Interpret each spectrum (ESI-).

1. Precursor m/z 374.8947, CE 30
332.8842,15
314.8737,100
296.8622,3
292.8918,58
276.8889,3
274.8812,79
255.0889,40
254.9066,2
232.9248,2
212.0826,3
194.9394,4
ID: Reads as inorganic or metal-containing ion. It comes off at 3.5 min.

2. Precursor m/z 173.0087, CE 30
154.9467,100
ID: Ion formula probably C5H2N4NaO2-. Another ion of the same compound would help confirm this. Much of the strong signal is not assigned to this ion. The spectrum may be mixed. It comes off at 3.6 min.

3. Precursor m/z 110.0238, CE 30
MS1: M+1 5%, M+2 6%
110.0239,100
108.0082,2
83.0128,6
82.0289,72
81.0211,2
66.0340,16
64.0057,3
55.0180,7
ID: Neutral losses: CO to 82.0289, CO2 to 66.0340. It comes off at 3.3 min.

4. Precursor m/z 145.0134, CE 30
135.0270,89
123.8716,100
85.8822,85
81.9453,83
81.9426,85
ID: Reads as inorganic or metal-containing ion. The spectrum may be mixed. It comes off at 3.3 min.

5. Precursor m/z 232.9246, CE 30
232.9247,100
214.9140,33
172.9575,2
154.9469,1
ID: Reads as inorganic or metal-containing ion. It comes off at 3.5 min.

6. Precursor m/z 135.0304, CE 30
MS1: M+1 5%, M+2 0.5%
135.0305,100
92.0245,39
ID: Ion formula probably C4H7O5-. Another ion of the same compound would help confirm this. It comes off at 3.2 min.

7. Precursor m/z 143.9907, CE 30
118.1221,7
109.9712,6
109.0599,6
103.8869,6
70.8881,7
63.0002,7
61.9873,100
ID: Reads as inorganic or metal-containing ion. It comes off at 3.3 min.

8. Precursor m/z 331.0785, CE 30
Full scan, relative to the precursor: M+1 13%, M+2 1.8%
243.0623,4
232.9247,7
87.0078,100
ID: Ion formula probably C12H15N2O9-. It comes off at 3.4 min.

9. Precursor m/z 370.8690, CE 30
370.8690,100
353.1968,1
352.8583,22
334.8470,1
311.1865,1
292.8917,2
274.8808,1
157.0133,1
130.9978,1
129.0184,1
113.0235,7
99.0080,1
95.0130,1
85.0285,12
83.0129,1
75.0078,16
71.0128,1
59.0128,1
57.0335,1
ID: Ranked ion formulas (unconfirmed): C5H6BrCl2N2O8- (score 0.82, explains 86%). It comes off at 3.1 min.

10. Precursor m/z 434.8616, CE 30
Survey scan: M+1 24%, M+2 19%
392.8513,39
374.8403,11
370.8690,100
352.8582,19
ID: Reads as inorganic or metal-containing ion. It comes off at 3.5 min.

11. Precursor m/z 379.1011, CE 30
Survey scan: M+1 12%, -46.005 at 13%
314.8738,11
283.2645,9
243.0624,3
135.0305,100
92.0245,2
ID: Unknown. It comes off at 3.2 min.

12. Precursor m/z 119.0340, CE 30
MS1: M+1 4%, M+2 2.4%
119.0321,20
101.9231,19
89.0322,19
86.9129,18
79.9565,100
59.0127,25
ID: Neutral losses: C2H4O2 to 59.0127. It comes off at 3.1 min.

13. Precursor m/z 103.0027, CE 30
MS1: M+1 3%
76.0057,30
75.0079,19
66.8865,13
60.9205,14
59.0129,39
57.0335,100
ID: Neutral losses: CO to 75.0079, CO2 to 59.0129. It comes off at 3.0 min.

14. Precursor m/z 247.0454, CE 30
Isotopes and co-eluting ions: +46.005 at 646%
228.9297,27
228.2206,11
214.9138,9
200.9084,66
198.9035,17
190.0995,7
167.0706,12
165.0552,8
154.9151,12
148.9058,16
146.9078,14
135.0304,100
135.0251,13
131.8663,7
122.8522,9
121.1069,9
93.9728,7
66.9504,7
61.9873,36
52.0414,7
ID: Reads as inorganic or metal-containing ion. It comes off at 3.2 min.

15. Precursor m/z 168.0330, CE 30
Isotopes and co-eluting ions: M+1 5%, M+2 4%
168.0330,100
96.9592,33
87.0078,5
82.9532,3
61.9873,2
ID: Reads as inorganic or metal-containing ion. It comes off at 3.4 min.

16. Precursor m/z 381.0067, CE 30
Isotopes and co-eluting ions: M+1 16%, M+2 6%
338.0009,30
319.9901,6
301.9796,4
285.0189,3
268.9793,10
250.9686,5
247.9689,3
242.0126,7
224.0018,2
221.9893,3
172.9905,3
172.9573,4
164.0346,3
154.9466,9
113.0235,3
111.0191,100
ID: Ranked ion formulas (unconfirmed): C11H13N2O9S2- (score 0.67, explains 97%). If right, neutral C11H14N2O9S2, [M-H]-. It comes off at 3.4 min.

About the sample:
Sample origin: Mus musculus
Acquired on: Thermo Q Exactive HF-X Orbitrap
Study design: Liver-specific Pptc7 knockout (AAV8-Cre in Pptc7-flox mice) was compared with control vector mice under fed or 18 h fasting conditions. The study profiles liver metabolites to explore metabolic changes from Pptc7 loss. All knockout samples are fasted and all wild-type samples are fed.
This injection: extract: acetonitrile/methanol/water 4/4/2; method: HILIC negative mode; treatment: fed (control); material: Liver; genotype: wild type
Study: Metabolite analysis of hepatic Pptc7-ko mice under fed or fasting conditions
